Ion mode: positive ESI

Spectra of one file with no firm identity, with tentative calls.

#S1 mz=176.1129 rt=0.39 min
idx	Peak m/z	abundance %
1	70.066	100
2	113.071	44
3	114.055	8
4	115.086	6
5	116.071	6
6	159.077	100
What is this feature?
No confident formula. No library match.

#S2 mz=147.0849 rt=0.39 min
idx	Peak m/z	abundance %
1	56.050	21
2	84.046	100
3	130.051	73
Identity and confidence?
No confident formula. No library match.

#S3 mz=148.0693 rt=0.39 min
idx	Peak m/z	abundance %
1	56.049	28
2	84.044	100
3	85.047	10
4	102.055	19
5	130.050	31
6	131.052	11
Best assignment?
No confident formula. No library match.

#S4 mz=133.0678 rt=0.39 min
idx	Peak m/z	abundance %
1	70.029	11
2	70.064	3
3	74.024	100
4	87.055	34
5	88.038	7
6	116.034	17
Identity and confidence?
No confident formula. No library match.

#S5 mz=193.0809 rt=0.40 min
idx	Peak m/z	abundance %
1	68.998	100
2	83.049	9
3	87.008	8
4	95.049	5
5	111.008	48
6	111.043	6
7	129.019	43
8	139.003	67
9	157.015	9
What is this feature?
By mass alone: 87.008 C3H3O3+. No confident formula. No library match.

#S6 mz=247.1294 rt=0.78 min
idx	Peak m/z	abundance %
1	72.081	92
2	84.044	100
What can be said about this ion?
Likely formula C10H18N2O5 ([M+H]+, ion C10H19N2O5+).
Peak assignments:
- 72.081 C4H10N+
- 84.044 C4H6NO+
Candidates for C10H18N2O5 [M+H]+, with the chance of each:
- gamma-glutamylvaline, CC(C)C(NC(=O)CCC(N)C(=O)O)C(=O)O 0.29
- H-glu-val-oh, CC(C)C(NC(=O)C(N)CCC(=O)O)C(=O)O 0.11
- other 0.60

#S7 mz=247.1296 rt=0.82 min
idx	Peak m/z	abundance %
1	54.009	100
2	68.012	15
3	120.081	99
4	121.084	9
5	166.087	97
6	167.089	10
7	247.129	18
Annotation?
Likely formula C10H18N2O5 ([M+H]+, ion C10H19N2O5+). Likely class: Carboxylic acids and derivatives. This scan alone may not settle the call.
Peak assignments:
- 68.012 C3H2NO+
- 120.081 C8H10N+
- 166.087 C9H12NO2+
- 247.129 C10H19N2O5+ (precursor)
Candidates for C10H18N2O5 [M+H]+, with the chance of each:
- gamma-glutamylvaline, CC(C)C(NC(=O)CCC(N)C(=O)O)C(=O)O 0.26
- H-glu-val-oh, CC(C)C(NC(=O)C(N)CCC(=O)O)C(=O)O 0.10
- other 0.64

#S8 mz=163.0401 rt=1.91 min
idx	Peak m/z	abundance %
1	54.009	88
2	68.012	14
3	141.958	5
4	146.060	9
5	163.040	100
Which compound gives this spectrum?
Likely formula C9H6O3 ([M+H]+, ion C9H7O3+). This scan alone may not settle the call.
